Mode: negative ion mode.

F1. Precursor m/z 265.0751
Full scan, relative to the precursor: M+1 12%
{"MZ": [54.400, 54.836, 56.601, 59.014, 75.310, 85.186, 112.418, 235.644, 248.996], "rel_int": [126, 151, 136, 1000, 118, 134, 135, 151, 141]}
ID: Ion formula C10H17O6S-; adduct and structure open. This scan alone may not settle the call. Much of the strong signal is not assigned to this ion. Elutes at 542 s. Collision energy 77.

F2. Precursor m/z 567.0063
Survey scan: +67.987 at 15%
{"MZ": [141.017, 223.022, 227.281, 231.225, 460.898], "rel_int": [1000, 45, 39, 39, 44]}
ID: Reads as salt cluster ion (C12H21O16PNa5-). This scan alone may not settle the call. Elutes at 542 s. Collision energy 77.

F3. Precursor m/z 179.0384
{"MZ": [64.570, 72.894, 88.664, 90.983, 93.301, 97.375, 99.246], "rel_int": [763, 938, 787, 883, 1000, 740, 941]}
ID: Tentative composition C6H11O4S-. This scan alone may not settle the call. Much of the strong signal is not assigned to this ion. Elutes at 542 s. Collision energy 77.

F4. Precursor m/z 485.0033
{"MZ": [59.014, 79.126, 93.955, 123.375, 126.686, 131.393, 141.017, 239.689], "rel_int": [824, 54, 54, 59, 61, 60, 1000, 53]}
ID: Reads as salt cluster ion (C12H18O12Na4K-). This scan alone may not settle the call. Elutes at 542 s. Collision energy 77.

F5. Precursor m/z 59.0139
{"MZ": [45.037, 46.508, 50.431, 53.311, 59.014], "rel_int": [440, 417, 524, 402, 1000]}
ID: Ion formula C2H3O2-; adduct and structure open. This scan alone may not settle the call. Much of the strong signal is not assigned to this ion. Elutes at 541 s. Collision energy 77.

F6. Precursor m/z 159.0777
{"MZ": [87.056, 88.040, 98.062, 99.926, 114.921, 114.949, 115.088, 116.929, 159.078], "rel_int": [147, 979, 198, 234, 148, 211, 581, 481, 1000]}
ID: [M-H]- of C6H12N2O3; probably alanyl-L-alanine, CC(N)C(=O)NC(C)C(=O)O or a near isomer. Likely class: Carboxylic acids and derivatives. Elutes at 543 s. Collision energy 77.
Peak formulas, by exact mass: 159.078 C6H11N2O3- precursor; 115.088 C5H11N2O- loss of CO2; 98.062 C5H8NO- loss of CH3NO2; 88.040 C3H6NO2- loss of C3H5NO; 87.056 C3H7N2O- loss of C3H4O2
Structure candidates for C6H12N2O3 [M-H]-, most likely first: alanyl-L-alanine, CC(N)C(=O)NC(C)C(=O)O 84%; 4-amino-2-(aminomethyl)-3-oxopentanoic acid, CC(N)C(=O)C(CN)C(=O)O 3%; other 13%

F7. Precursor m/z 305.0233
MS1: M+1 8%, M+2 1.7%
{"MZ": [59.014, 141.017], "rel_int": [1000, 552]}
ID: Reads as salt cluster ion (C8H12O8Na3-). Elutes at 543 s. Collision energy 77.

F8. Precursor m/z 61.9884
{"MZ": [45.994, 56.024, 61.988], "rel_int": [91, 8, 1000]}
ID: Ion formula NO3-; adduct and structure open. Possibly formed in the source. Elutes at 543 s. Collision energy 77.

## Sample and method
Species: Escherichia coli
Acquired on: Thermo Orbitrap Exploris 240
Preparation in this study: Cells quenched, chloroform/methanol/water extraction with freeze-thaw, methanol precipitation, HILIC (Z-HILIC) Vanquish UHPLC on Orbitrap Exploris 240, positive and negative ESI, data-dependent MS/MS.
Run details: time: 4 h; treatment: untreated growth control; strain: clinical isolate; material: bacterial cell pellet
Project: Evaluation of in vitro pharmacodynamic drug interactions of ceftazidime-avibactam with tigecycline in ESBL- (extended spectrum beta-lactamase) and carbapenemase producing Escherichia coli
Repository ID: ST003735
